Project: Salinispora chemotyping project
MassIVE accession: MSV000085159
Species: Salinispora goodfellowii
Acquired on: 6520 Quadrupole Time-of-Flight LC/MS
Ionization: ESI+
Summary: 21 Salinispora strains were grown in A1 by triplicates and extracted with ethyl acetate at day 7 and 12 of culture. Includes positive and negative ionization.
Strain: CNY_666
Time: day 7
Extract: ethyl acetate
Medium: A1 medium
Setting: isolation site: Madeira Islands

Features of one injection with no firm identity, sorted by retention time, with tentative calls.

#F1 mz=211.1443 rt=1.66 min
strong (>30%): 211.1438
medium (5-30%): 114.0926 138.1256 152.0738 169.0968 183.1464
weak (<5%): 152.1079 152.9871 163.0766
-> C11H19N2O2+; most likely C11H18N2O2 as [M+H]+. No structure assigned.

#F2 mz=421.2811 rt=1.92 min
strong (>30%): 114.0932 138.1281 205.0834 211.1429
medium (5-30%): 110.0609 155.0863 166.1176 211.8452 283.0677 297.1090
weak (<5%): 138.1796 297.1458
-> [2M+H]+ of C11H18N2O2; a weak lead is Cyclo(proline-leucine), CC(C)CC1NC(=O)C2CCCN2C1=O or something close to it. This ion alone may not settle the call. (p = 0.50).
Assigned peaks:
110.0609 = C6H8NO+
138.1281 = C9H16N+
155.0863 = C12H11+
166.1176 = C5H16N3O3+
205.0834 = C10H11N3O2+•
211.1429 = C11H19N2O2+

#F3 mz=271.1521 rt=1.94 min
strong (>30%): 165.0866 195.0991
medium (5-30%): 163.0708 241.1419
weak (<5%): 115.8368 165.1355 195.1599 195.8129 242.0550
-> No annotation.

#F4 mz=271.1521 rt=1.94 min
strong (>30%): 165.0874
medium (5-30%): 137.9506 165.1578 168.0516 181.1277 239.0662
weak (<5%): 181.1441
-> No confident match or formula.

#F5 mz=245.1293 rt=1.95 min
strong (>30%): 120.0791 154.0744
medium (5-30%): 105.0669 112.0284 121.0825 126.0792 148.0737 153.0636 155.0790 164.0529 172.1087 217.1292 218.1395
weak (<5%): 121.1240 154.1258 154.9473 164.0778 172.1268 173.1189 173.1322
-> The ion is C14H17N2O2+. This scan alone may not settle the call. Much of the strong signal is not assigned to this ion.

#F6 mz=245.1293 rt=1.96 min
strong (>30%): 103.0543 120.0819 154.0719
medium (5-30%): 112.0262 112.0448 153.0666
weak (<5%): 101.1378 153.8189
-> Likely cyclo(L-Phe-D-Pro), O=C1NC(Cc2ccccc2)C(=O)N2CCCC12 or a close isomer (C14H16N2O2, [M+H]+). (p = 0.86).
Chance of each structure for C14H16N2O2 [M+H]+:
0.86 cyclo(L-Phe-D-Pro), O=C1NC(Cc2ccccc2)C(=O)N2CCCC12
0.14 other
Assigned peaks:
103.0543 = C8H7+
112.0262 = C4H4N2O2+•
153.0666 = C7H9N2O2+

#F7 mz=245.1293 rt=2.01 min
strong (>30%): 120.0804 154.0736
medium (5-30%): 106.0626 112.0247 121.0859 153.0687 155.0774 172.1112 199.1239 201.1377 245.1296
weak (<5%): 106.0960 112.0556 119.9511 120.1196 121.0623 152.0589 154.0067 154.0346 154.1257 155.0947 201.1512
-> Likely cyclo(L-Phe-D-Pro), O=C1NC(Cc2ccccc2)C(=O)N2CCCC12 or a close isomer (C14H16N2O2, [M+H]+). (p = 0.70).
Chance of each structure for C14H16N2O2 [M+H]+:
0.70 cyclo(L-Phe-D-Pro), O=C1NC(Cc2ccccc2)C(=O)N2CCCC12
0.30 other
Assigned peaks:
120.0804 = C8H10N+
153.0687 = C12H9+
154.0736 = C7H10N2O2+•
172.1112 = C12H14N+
199.1239 = C13H15N2+
201.1377 = C13H17N2+
245.1296 = precursor

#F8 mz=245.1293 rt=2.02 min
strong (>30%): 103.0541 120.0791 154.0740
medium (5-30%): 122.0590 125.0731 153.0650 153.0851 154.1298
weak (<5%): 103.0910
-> Likely cyclo(L-Phe-D-Pro), O=C1NC(Cc2ccccc2)C(=O)N2CCCC12 or a close isomer (C14H16N2O2, [M+H]+). (p = 0.85).
Chance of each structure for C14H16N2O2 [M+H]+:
0.85 cyclo(L-Phe-D-Pro), O=C1NC(Cc2ccccc2)C(=O)N2CCCC12
0.15 other
Assigned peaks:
103.0541 = C8H7+
122.0590 = C7H8NO+
153.0650 = C7H9N2O2+
154.0740 = C7H10N2O2+•

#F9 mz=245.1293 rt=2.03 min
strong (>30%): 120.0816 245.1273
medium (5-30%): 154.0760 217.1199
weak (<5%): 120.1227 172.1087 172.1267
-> C14H17N2O2+; most likely C14H16N2O2 as [M+H]+. No structure assigned. This scan alone may not settle the call. (p = 0.78).
Assigned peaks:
120.0816 = C8H10N+
245.1273 = precursor

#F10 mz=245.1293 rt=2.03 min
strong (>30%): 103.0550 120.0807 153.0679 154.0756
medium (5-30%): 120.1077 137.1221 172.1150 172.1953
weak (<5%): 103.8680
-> [M+H]+ of C14H16N2O2; a weak lead is cyclo(L-Phe-D-Pro), O=C1NC(Cc2ccccc2)C(=O)N2CCCC12 or something close to it. This scan alone may not settle the call. (p = 0.62).
Chance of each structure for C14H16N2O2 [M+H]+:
0.62 cyclo(L-Phe-D-Pro), O=C1NC(Cc2ccccc2)C(=O)N2CCCC12
0.38 other
Assigned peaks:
103.0550 = C8H7+
120.0807 = C8H10N+

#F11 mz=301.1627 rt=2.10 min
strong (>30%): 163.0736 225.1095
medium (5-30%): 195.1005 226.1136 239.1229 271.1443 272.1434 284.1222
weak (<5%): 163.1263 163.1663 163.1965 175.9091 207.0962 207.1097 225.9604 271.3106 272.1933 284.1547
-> C11H21N6O4+; most likely C11H20N6O4 as [M+H]+. No structure assigned. (p = 0.89).
Chance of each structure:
0.18 COCNc1nc(N(CO)COC)nc(N(CO)COC)n1 as [M+H-H2O]+
0.07 COCNc1nc(NC(C)=O)nc(N(COC)COC)n1 as [M+H]+
0.06 COCN(CO)c1nc(NCO)nc(N(COC)COC)n1 as [M+H-H2O]+
0.04 COCNc1nc(N(C)COC)nc(N(C=O)COC)n1 as [M+H]+
0.65 other
Assigned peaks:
195.1005 = C9H13N3O2+•
225.1095 = C8H13N6O2+
239.1229 = C9H15N6O2+

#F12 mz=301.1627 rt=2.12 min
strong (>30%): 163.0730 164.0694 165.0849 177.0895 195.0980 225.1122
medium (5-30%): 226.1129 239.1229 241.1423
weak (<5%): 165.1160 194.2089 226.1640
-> C11H21N6O4+; most likely C11H20N6O4 as [M+H]+. No structure assigned. (p = 0.90).
Chance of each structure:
0.18 COCNc1nc(N(CO)COC)nc(N(CO)COC)n1 as [M+H-H2O]+
0.07 COCNc1nc(NC(C)=O)nc(N(COC)COC)n1 as [M+H]+
0.06 COCN(CO)c1nc(NCO)nc(N(COC)COC)n1 as [M+H-H2O]+
0.04 COCNc1nc(N(C)COC)nc(N(C=O)COC)n1 as [M+H]+
0.65 other
Assigned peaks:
163.0730 = C6H7N6+
177.0895 = C9H11N3O+•
195.0980 = C7H11N6O+
239.1229 = C9H15N6O2+

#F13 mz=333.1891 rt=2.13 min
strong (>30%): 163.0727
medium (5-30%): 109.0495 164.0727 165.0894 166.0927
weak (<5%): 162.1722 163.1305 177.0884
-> C12H25N6O5+; most likely C12H24N6O5 as [M+H]+. No structure assigned. This scan alone may not settle the call. (p = 0.91).
Chance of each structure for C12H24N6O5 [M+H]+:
0.42 COCN(COC)c1nc(NCO)nc(N(COC)COC)n1
0.27 COCNc1nc(N(CO)COC)nc(N(COC)COC)n1
0.31 other
Assigned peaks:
163.0727 = C6H7N6+
165.0894 = C8H11N3O+•

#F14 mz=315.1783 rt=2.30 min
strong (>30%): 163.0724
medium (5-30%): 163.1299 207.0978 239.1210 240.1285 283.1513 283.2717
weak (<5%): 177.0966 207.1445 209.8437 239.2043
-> Tentative composition C12H23N6O4+. This ion alone may not settle the call. (p = 0.60).
Assigned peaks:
163.0724 = C6H7N6+
283.1513 = C11H19N6O3+

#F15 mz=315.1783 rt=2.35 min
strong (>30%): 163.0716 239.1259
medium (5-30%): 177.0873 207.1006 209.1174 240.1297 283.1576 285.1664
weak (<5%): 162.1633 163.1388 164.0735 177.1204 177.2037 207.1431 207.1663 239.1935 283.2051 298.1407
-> Tentative composition C12H23N6O4+. This ion alone may not settle the call. (p = 0.55).
Assigned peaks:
177.0873 = C6H13N2O4+
207.1006 = C10H13N3O2+•
285.1664 = C11H21N6O3+

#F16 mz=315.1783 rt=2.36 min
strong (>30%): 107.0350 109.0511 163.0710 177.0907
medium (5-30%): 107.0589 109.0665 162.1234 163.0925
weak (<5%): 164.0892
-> Tentative composition C12H23N6O4+. This ion alone may not settle the call. (p = 0.59).
Assigned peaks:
107.0350 = C4H3N4+
109.0511 = C4H5N4+
162.1234 = C6H16N3O2+
163.0710 = C5H11N2O4+

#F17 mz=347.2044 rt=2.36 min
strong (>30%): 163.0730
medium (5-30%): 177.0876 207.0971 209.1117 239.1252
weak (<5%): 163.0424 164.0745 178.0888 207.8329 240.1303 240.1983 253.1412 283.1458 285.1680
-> [M+H]+ of C13H26N6O5; best candidate, uncertain: COCNc1nc(N(COC)COC)nc(N(COC)COC)n1. (p = 0.69).
Chance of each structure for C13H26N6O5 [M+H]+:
0.69 COCNc1nc(N(COC)COC)nc(N(COC)COC)n1
0.31 other
Assigned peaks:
163.0730 = C6H7N6+
207.0971 = C7H15N2O5+
209.1117 = C7H17N2O5+
239.1252 = C11H17N3O3+•

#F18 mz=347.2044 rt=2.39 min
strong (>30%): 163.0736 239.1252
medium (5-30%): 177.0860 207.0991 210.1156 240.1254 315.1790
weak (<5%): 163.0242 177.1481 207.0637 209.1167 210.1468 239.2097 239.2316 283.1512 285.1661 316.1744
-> [M+H]+ of C13H26N6O5; best candidate, uncertain: COCNc1nc(N(COC)COC)nc(N(COC)COC)n1. (p = 0.67).
Chance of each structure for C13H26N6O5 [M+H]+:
0.67 COCNc1nc(N(COC)COC)nc(N(COC)COC)n1
0.33 other
Assigned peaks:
163.0736 = C8H9N3O+•
177.0860 = C6H13N2O4+
239.1252 = C11H17N3O3+•
285.1661 = C11H21N6O3+
315.1790 = C12H23N6O4+

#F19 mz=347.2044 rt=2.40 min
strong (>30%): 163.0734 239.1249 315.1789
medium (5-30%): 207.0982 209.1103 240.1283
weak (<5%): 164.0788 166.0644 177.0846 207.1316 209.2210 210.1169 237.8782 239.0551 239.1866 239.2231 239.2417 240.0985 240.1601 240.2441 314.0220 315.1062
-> [M+H]+ of C13H26N6O5; best candidate, uncertain: COCNc1nc(N(COC)COC)nc(N(COC)COC)n1. (p = 0.66).
Chance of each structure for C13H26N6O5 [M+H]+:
0.66 COCNc1nc(N(COC)COC)nc(N(COC)COC)n1
0.34 other
Assigned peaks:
207.0982 = C7H15N2O5+
239.1249 = C11H17N3O3+•
315.1789 = C12H23N6O4+

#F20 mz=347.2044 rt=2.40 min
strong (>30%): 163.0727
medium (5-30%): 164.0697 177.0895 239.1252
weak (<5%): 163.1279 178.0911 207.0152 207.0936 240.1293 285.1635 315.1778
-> [M+H]+ of C13H26N6O5; best candidate, uncertain: COCNc1nc(N(COC)COC)nc(N(COC)COC)n1. (p = 0.68).
Chance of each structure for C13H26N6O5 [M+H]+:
0.68 COCNc1nc(N(COC)COC)nc(N(COC)COC)n1
0.32 other
Assigned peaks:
163.0727 = C6H7N6+
164.0697 = C9H10NO2+
239.1252 = C11H17N3O3+•

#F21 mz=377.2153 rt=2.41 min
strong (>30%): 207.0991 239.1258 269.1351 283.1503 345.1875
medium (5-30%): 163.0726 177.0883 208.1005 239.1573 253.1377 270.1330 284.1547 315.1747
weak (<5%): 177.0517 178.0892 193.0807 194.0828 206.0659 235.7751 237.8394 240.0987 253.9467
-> Likely COCN(CO)c1nc(N(COC)COC)nc(N(COC)COC)n1 (C14H28N6O6, [M+H]+). (p = 0.78).
Chance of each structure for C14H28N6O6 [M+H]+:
0.78 COCN(CO)c1nc(N(COC)COC)nc(N(COC)COC)n1
0.05 COCN(COC)c1nc(N(COC)COC)nc(N(COC)OC)n1
0.17 other
Assigned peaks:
163.0726 = C6H7N6+
177.0883 = C7H9N6+
207.0991 = C8H11N6O+
269.1351 = C12H19N3O4+•
283.1503 = C11H19N6O3+
315.1747 = C12H23N6O4+
345.1875 = C13H25N6O5+

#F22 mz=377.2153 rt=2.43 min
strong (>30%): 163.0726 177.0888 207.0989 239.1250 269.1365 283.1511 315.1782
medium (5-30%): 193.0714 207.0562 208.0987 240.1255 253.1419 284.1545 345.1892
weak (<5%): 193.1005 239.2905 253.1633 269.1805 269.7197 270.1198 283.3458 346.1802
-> Likely COCN(CO)c1nc(N(COC)COC)nc(N(COC)COC)n1 (C14H28N6O6, [M+H]+). Class: Organonitrogen compounds. (p = 0.76).
Chance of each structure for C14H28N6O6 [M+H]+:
0.76 COCN(CO)c1nc(N(COC)COC)nc(N(COC)COC)n1
0.05 COCN(COC)c1nc(N(COC)COC)nc(N(COC)OC)n1
0.19 other
Assigned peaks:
163.0726 = C6H7N6+
177.0888 = C7H9N6+
207.0989 = C8H11N6O+
239.1250 = C8H19N2O6+
269.1365 = C12H19N3O4+•
283.1511 = C11H19N6O3+
315.1782 = C12H23N6O4+
345.1892 = C13H25N6O5+
